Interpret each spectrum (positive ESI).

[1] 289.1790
95.0850:343[C7H11+] 109.1005:383[C8H13+] 121.1010:254[C9H13+] 135.1167:277[C10H15+] 161.1322:267[C12H17+] 173.1316:282[C13H17+] 187.1112:256[C13H15O+] 201.1266:261[C14H17O+ (loss of C4H8O2)] 205.1214:247[C13H17O2+ (loss of C5H8O)] 215.1792:278[C16H23+ (loss of C2H2O3)] 229.1216:278[C15H17O2+ (loss of C3H8O)] 229.1578:356[C16H21O+ (loss of C2H4O2)] 229.1940:328 233.1518:297[C15H21O2+ (loss of C3H4O)] 243.1740:344[C17H23O+ (loss of CH2O2)] 243.2097:443 257.1529:818[C17H21O2+ (loss of CH4O)] 266.0136:294 271.1682:903[C18H23O2+ (loss of H2O)] 271.2054:999 271.2419:487 279.0220:434
What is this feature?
Composition C18H25O3+; not identified further. (p = 0.97). Retention 9.8 min.

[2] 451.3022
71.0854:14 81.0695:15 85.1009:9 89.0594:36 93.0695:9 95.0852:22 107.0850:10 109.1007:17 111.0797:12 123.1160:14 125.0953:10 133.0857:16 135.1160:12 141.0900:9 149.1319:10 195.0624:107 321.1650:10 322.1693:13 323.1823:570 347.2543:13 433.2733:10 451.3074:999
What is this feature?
Fragments with one fitting formula: 89.0594 C4H9O2+. Formula candidates: C24H44NaO6+, score 0.12. Retention 10.0 min.

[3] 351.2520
81.0702:33[C6H9+] 95.0850:76[C7H11+] 97.1009:39[C7H13+] 107.0851:38[C8H11+] 109.1008:97[C8H13+] 121.1006:63[C9H13+] 123.1163:78[C9H15+] 133.1012:32[C10H13+] 135.1168:53[C10H15+] 137.1326:33[C10H17+] 147.1174:33 149.1322:50[C11H17+] 161.1328:29[C12H17+] 179.1066:29[C11H15O2+] 273.2222:33 283.2053:50[C20H27O+ (loss of CH8O3)] 301.2174:52 315.2327:36 319.2261:59[C20H31O3+ (loss of CH4O)] 333.2436:115 333.2802:95 351.2516:999[precursor]
Best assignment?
Ion C21H35O4+, likely [M+H]+ of C21H34O4; structure open. (p = 0.82). Retention 10.0 min.

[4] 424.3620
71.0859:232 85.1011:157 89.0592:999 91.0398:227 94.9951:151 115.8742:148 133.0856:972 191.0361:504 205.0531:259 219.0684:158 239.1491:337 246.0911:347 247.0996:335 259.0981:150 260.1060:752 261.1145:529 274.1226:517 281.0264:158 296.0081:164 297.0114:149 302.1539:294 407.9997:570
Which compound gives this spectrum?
[M+NH4]+ of C22H46O6; a weak lead is Laureth-5, CCCCCCCCCCCCOCCOCCOCCOCCOCCO or something close to it. Retention 10.2 min.

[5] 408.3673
69.0697:397[C5H9+] 71.0851:348[C5H11+] 81.0692:242[C6H9+] 89.0593:999 95.0844:348[C7H11+] 107.0851:298[C8H11+] 109.1006:368[C8H13+] 111.1161:216[C8H15+] 123.0797:350[C8H11O+] 123.1158:371[C9H15+] 133.0847:811 133.8455:222 135.0789:306 149.9916:235 151.0957:214[C6H15O4+] 153.0886:398 176.1152:243 182.8409:217 195.1204:350 309.7690:208 360.2593:223 366.7584:222
Annotation?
[M+NH4]+ of C22H46O5; a weak lead is 2-[2-[2-(2-tetradecoxyethoxy)ethoxy]ethoxy]ethanol, CCCCCCCCCCCCCCOCCOCCOCCOCCO or something close to it. A better scan would help confirm this. (p = 0.59). Retention 10.2 min.
Ranked candidates for C22H46O5 [M+NH4]+: 2-[2-[2-(2-tetradecoxyethoxy)ethoxy]ethoxy]ethanol, CCCCCCCCCCCCCCOCCOCCOCCOCCO (59%); something else (41%)

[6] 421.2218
71.0850:126[C5H11+] 81.0698:45[C6H9+] 83.0851:46[C6H11+] 85.1006:96[C6H13+] 89.0592:341[C4H9O2+] 95.0850:99[C7H11+] 97.1008:62[C7H13+] 109.1007:102[C8H13+] 111.1167:42[C8H15+] 121.1008:49[C9H13+] 123.0800:49[C8H11O+] 123.1160:69[C9H15+] 133.0854:304[C6H13O3+] 133.1010:44[C10H13+] 135.1167:62[C10H15+] 149.1318:56[C11H17+] 161.1321:43[C12H17+] 163.1476:43[C12H19+] 177.1110:46[C8H17O4+] 239.1477:53[C10H23O6+] 321.1428:44 341.2649:999[C18H38NaO4+ (loss of SO3)]
Identity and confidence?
Ion formula probably C18H38NaO7S+. (p = 0.68). Retention 10.3 min.
Ranked candidates for C18H38O7S [M+Na]+: 2-[2-(2-dodecoxyethoxy)ethoxy]ethyl hydrogen sulfate, CCCCCCCCCCCCOCCOCCOCCOS(=O)(=O)O (28%); something else (72%)

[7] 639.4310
54.9248:119 56.0455:111 86.0967:206[C5H12N+] 100.1115:649[C6H14N+] 104.9780:121 141.8488:120 198.1699:124 228.1595:183[C12H22NO3+] 262.9019:136 285.2165:999[C15H29N2O3+] 299.2325:427[C16H31N2O3+] 327.2282:518[C17H31N2O4+] 362.3764:112[C25H48N+] 539.0496:133 584.1201:113
Best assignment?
Ion C33H59N4O8+, likely [M+H]+ of C33H58N4O8; structure open. A better scan would help confirm this. (p = 0.93). Retention 10.3 min.
Ranked candidates for C33H58N4O8 [M+H]+: Sporidesmolide-I, CC(C)CC1N=C(O)C(C(C)C)N=C(O)C(C(C)C)OC(=O)C(CC(C)C)N(C)C(=O)C(C(C)C)N=C(O)C(C(C)C)OC1=O (30%); CC(C)CC1NC(=O)C(C(C)C)NC(=O)CC(C)COC(=O)C(CC(C)C)N(C)C(=O)C(C(C)C)NC(=O)C(C(C)C)OC1=O (14%); something else (56%)

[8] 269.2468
81.0694:614[C6H9+] 83.0851:407[C6H11+] 95.0850:951[C7H11+] 97.1008:488[C7H13+] 107.0849:351[C8H11+] 109.1007:902[C8H13+] 111.1164:341[C8H15+] 121.1009:571[C9H13+] 123.1164:658[C9H15+] 135.1165:637[C10H15+] 149.1321:612 163.1476:525 199.1112:343 199.1472:363 213.1273:473 219.2101:655[C16H27+ (loss of CH6O2)] 227.1428:792 233.2260:703[C17H29+ (loss of 2 H2O)] 237.2207:413[C16H29O+ (loss of CH4O)] 251.1805:451 251.2365:999[C17H31O+ (loss of H2O)] 269.2462:454[precursor]
Best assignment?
Ion C17H33O2+, likely [M+H]+ of C17H32O2; structure open. (p = 0.83). Retention 10.4 min.

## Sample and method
Source given for the study: environmental samples
MS platform: LTQ Orbitrap Elite
Sample metadata: setting: coastal air; latitude and longitude as deposited: 32.63 N, 117.14 W; method: LC-MS/MS positive mode, LTQ Orbitrap Elite; material: aerosol
Study: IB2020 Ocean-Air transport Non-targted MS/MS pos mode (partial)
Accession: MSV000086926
